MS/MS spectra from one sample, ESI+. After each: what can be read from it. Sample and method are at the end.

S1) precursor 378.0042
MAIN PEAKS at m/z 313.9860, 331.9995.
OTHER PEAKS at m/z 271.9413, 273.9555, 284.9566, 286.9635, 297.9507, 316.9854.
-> Formula candidates: C16H10Cl2N3O4+ (100% of fragment height); C13H13ClNO8S+ (100% of fragment height). Mass differences fit CH2O2 to 331.9995, CH2O2 + H2O to 313.9860. RT 14.1 min.

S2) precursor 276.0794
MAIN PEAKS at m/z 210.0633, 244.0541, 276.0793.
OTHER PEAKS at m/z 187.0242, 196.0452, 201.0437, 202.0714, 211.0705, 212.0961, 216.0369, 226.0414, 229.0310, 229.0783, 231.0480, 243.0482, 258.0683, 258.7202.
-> Tentatively Collismycin A, COc1cc(-c2ccccn2)nc(C=NO)c1SC (C13H13N3O2S, [M+H]+). Likely class: Pyridines and derivatives. This scan alone may not settle the call. RT 14.2 min.
Candidates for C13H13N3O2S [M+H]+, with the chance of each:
- Collismycin A, COc1cc(-c2ccccn2)nc(C=NO)c1SC, p=0.66
- none of these, p=0.34

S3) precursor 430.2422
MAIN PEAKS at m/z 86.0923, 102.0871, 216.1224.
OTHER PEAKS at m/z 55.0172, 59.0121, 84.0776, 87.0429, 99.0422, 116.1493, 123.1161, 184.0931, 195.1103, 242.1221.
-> [M+H]+ of C21H35NO8, probably COC(=O)CCC(=O)OCCN1C(C)(C)CC(OC(=O)CCC(=O)OC)CC1(C)C. This scan alone may not settle the call. RT 13.2 min.
Candidates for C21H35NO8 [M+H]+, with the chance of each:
- COC(=O)CCC(=O)OCCN1C(C)(C)CC(OC(=O)CCC(=O)OC)CC1(C)C, p=0.73
- none of these, p=0.27

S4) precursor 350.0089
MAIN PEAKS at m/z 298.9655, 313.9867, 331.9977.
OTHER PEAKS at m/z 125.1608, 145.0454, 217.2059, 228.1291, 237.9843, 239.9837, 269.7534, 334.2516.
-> Mass differences fit H2O to 331.9977, 2 H2O to 313.9867. RT 14.8 min.

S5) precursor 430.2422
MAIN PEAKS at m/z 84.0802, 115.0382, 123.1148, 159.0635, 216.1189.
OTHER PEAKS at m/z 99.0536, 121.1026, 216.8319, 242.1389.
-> Fragment formulas: 159.0635 C7H11O4+, 84.0802 C5H10N+. Ion formula C21H36NO8+; adduct and structure open. RT 13.2 min.

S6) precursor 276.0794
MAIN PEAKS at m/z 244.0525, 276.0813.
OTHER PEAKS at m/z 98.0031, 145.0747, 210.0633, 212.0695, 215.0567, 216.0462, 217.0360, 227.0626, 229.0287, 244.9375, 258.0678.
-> Main product ions: 258.0678 C13H12N3OS+, 244.0525 C12H10N3OS+, 216.0462 C12H10NOS+, 145.0747 C9H9N2+. [M+H]+ of C13H13N3O2S, probably Collismycin A, COc1cc(-c2ccccn2)nc(C=NO)c1SC. RT 14.8 min.
Candidates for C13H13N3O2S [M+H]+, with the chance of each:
- Collismycin A, COc1cc(-c2ccccn2)nc(C=NO)c1SC, p=0.81
- none of these, p=0.19

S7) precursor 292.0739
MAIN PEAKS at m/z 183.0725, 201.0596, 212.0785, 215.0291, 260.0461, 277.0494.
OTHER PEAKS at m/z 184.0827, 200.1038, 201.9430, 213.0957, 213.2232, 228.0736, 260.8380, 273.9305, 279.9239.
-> Fragment formulas: 260.0461 C12H10N3O2S+, 215.0291 C11H7N2OS+. Ion formula C13H14N3O3S+; adduct and structure open. RT 13.0 min.

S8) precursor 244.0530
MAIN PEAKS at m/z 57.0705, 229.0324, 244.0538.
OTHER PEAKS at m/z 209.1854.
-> Best ion formula, uncertain: C12H10N3OS+. May be an in-source fragment. RT 13.1 min.

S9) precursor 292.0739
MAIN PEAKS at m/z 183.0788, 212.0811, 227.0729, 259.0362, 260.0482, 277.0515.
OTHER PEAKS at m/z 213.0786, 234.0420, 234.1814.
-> Tentatively Pyrisulfoxin A, COc1cc(-c2ccccn2)nc(C=NO)c1[S+](C)[O-] (C13H13N3O3S, [M+H]+). This scan alone may not settle the call. RT 13.7 min.
Candidates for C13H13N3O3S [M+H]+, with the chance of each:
- Pyrisulfoxin A, COc1cc(-c2ccccn2)nc(C=NO)c1[S+](C)[O-], p=0.55
- COSc1c(OC)cc(-c2ccccn2)nc1C=NO, p=0.04
- none of these, p=0.41

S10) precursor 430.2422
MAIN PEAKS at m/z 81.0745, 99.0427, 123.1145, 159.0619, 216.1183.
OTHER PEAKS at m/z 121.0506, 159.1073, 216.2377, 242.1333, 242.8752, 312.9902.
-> Best ion formula, uncertain: C21H36NO8+. This scan alone may not settle the call. Much of the strong signal is not assigned to this ion. RT 13.5 min.

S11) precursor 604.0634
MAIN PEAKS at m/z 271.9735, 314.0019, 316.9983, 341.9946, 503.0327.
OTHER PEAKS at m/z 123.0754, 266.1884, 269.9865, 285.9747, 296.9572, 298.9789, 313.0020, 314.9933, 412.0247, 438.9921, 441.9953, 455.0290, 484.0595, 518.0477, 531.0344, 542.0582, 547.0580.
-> Formula candidates: C18H22NO22+ (97% of fragment height). RT 13.5 min.

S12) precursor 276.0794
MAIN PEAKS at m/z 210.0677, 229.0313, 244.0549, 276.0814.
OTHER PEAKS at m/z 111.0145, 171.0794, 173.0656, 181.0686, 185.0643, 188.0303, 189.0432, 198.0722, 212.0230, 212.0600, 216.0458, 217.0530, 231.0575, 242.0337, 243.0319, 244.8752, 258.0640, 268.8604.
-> Fragment formulas: 244.0549 C12H10N3OS+, 231.0575 C12H11N2OS+, 171.0794 C12H11O+. [M+H]+ of C13H13N3O2S, probably Collismycin A, COc1cc(-c2ccccn2)nc(C=NO)c1SC. RT 14.5 min.
Candidates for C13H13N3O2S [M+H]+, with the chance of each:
- Collismycin A, COc1cc(-c2ccccn2)nc(C=NO)c1SC, p=0.83
- none of these, p=0.17

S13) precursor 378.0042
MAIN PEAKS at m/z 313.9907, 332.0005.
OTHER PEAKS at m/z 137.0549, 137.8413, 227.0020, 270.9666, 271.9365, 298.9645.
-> Formula candidates: C16H10Cl2N3O4+ (85% of fragment height). Mass differences fit CH2O2 to 332.0005. RT 14.7 min.

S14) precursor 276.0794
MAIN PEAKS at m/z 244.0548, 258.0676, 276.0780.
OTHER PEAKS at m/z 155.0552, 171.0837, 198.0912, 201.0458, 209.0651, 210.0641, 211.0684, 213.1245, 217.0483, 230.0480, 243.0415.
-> Tentatively Collismycin A, COc1cc(-c2ccccn2)nc(C=NO)c1SC (C13H13N3O2S, [M+H]+). Likely class: Pyridines and derivatives. RT 14.8 min.
Candidates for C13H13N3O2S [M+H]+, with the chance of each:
- Collismycin A, COc1cc(-c2ccccn2)nc(C=NO)c1SC, p=0.68
- none of these, p=0.32

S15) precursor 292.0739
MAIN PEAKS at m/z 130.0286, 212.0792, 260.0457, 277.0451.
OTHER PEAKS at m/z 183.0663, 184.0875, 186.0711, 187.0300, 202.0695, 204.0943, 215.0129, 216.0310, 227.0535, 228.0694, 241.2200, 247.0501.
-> Tentatively Pyrisulfoxin A, COc1cc(-c2ccccn2)nc(C=NO)c1[S+](C)[O-] (C13H13N3O3S, [M+H]+). This scan alone may not settle the call. RT 13.2 min.
Candidates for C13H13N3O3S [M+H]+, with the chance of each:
- Pyrisulfoxin A, COc1cc(-c2ccccn2)nc(C=NO)c1[S+](C)[O-], p=0.59
- COSc1c(OC)cc(-c2ccccn2)nc1C=NO, p=0.04
- none of these, p=0.37

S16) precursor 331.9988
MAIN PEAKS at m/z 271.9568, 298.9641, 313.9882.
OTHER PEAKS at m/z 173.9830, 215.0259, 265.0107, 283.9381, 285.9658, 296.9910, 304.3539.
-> Formula candidates: C8H9F2NO9P+ (91% of fragment height). Mass differences fit H2O to 313.9882. RT 15.0 min.

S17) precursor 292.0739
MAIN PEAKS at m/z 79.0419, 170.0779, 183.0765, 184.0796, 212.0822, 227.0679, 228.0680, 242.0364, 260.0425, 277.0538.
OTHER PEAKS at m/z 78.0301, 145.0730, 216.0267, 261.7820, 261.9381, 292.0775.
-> Peaks explained: 242.0364 C12H8N3OS+, 212.0822 C12H10N3O+, 183.0765 C8H11N2O3+. [M+H]+ of C13H13N3O3S; a weak lead is Pyrisulfoxin A, COc1cc(-c2ccccn2)nc(C=NO)c1[S+](C)[O-] or something close to it. RT 13.4 min.
Candidates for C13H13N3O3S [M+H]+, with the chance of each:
- Pyrisulfoxin A, COc1cc(-c2ccccn2)nc(C=NO)c1[S+](C)[O-], p=0.41
- COSc1c(OC)cc(-c2ccccn2)nc1C=NO, p=0.05
- none of these, p=0.54

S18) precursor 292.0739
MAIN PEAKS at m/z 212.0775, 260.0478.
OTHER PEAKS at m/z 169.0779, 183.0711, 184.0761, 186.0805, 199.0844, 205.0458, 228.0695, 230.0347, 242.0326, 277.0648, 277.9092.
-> Peaks explained: 260.0478 C12H10N3O2S+, 199.0844 C12H11N2O+, 184.0761 C12H10NO+. [M+H]+ of C13H13N3O3S; a weak lead is Pyrisulfoxin A, COc1cc(-c2ccccn2)nc(C=NO)c1[S+](C)[O-] or something close to it. RT 13.5 min.
Candidates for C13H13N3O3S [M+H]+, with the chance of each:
- Pyrisulfoxin A, COc1cc(-c2ccccn2)nc(C=NO)c1[S+](C)[O-], p=0.40
- COSc1c(OC)cc(-c2ccccn2)nc1C=NO, p=0.05
- none of these, p=0.55

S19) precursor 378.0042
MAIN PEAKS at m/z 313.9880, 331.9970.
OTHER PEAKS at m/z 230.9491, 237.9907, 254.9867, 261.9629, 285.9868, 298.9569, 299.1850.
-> Formula candidates: C14H8N3O8S+ (94% of fragment height). Mass differences fit CH2O2 to 331.9970, CH2O2 + H2O to 313.9880. RT 14.0 min.

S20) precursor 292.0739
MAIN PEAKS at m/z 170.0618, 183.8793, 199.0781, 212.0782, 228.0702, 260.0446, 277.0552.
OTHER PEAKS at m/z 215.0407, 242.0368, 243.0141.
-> Ion formula C13H14N3O3S+; adduct and structure open. This scan alone may not settle the call. Much of the strong signal is not assigned to this ion. RT 13.9 min.

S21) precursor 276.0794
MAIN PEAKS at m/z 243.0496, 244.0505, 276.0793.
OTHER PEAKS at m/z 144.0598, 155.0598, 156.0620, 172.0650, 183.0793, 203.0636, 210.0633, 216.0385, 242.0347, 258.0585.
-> Assigned ions: 203.0636 C11H11N2S+, 155.0598 C10H7N2+, 144.0598 C5H10N3S+. Best ion formula, uncertain: C13H14N3O2S+. Much of the strong signal is not assigned to this ion. RT 14.6 min.

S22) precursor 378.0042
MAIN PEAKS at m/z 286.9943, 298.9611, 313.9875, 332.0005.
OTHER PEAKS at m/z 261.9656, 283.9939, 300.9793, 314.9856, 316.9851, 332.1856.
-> Formula candidates: C14H8N3O8S+ (95% of fragment height). Mass differences fit CH2O2 to 332.0005, CH2O2 + H2O to 313.9875. RT 14.3 min.

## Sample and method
Source: Nocardia sp.
Mass spectrometer: 6530A Q-TOF LC/MS
Latitude and longitude as deposited: 26.59 N, 102.03 W
Strain: CC216A
Dataset: Mexican Actinobacterial Isolates
Keywords: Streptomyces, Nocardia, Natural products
